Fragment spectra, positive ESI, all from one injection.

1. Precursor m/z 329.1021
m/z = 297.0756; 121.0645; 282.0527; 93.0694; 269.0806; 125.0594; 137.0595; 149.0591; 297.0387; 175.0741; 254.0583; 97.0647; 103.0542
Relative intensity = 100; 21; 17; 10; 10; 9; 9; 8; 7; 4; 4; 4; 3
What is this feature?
Ion C18H17O6+, likely [M+H]+ of C18H16O6; structure open. Elutes at 9.6 min.
Ranked candidates for C18H16O6 [M+H]+: COC(=O)c1c(-c2ccc(O)cc2OC)oc2cc(OC)ccc12 (0.17) | COc1cc2c(cc1C1=Cc3ccc(O)cc3OC1OC)OCO2 (0.03) | not listed (0.80)
Peaks: 93.0694: C7H9+ | 97.0647: C6H9O+ | 121.0645: C8H9O+ | 125.0594: C7H9O2+ | 137.0595: C8H9O2+ | 149.0591: C9H9O2+ | 175.0741: C11H11O2+ | 269.0806: C16H13O4+ | 297.0756: C17H13O5+

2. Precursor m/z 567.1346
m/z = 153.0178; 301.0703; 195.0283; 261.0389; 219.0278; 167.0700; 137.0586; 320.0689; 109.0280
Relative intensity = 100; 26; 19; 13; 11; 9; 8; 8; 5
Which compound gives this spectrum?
Tentative composition C25H27O15+. This ion alone may not settle the call. Elutes at 9.7 min.
Peaks: 109.0280: C6H5O2+ | 137.0586: C8H9O2+ | 153.0178: C7H5O4+ | 167.0700: C9H11O3+ | 195.0283: C9H7O5+ | 219.0278: C11H7O5+ | 261.0389: C13H9O6+ | 301.0703: C16H13O6+

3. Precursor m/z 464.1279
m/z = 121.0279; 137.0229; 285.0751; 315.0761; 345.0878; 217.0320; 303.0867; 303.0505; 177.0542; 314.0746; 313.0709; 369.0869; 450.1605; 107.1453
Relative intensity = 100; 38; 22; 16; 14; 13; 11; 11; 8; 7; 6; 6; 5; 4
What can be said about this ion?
Tentative composition C22H23O11+. What was isolated is the M+1 isotope of that ion. Elutes at 9.2 min.

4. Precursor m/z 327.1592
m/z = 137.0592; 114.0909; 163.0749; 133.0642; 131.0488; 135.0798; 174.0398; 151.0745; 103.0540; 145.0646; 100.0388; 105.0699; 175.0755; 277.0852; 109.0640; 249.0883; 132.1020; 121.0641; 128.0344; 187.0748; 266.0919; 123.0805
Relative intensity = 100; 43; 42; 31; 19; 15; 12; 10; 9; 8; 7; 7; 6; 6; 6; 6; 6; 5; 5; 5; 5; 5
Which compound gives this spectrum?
Tentative composition C20H23O4+. Elutes at 9.3 min.
Peaks: 103.0540: C8H7+ | 105.0699: C8H9+ | 109.0640: C7H9O+ | 121.0641: C8H9O+ | 123.0805: C8H11O+ | 131.0488: C9H7O+ | 133.0642: C9H9O+ | 135.0798: C9H11O+ | 137.0592: C8H9O2+ | 145.0646: C10H9O+ | 151.0745: C9H11O2+ | 163.0749: C10H11O2+ | 175.0755: C11H11O2+ | 187.0748: C12H11O2+

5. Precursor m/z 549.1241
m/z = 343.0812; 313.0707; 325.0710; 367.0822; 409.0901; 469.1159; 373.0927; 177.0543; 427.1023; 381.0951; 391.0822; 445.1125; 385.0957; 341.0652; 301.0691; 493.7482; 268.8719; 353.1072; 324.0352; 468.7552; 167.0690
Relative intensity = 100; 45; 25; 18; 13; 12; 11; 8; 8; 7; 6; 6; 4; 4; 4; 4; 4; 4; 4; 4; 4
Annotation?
Ion C25H25O14+, likely [M+H]+ of C25H24O14; structure open. Elutes at 9.6 min.

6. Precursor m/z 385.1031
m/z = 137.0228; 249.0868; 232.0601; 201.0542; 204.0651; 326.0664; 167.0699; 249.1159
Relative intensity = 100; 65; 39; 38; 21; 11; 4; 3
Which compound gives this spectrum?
Ion C19H17N2O7+, likely [M+H]+ of C19H16N2O7; structure open. Elutes at 9.6 min.
Peaks: 137.0228: C7H5O3+ | 201.0542: C12H9O3+ | 204.0651: C11H10NO3+ | 232.0601: C12H10NO4+ | 249.0868: C12H13N2O4+

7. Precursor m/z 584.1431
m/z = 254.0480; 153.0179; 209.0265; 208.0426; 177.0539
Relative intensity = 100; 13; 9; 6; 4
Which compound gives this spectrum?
Formula candidates: C25H30NO13S+ (score 0.15, explains 86%). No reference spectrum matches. Elutes at 8.9 min.

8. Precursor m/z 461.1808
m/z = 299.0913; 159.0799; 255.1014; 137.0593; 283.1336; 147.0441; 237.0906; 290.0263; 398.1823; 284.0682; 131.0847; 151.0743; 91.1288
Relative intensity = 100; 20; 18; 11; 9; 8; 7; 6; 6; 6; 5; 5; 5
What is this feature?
Low-mass fragments fit 137.0593 C8H9O2+, 131.0847 C10H11+. No formula scored well. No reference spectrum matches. Elutes at 9.6 min.

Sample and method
Source: Sorghum bicolor
Mass spectrometer: Orbitrap Fusion
Material: root
Strain: accession PI29
Method: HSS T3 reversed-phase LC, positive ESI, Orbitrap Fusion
Study: Sorghum Root Metabolomics
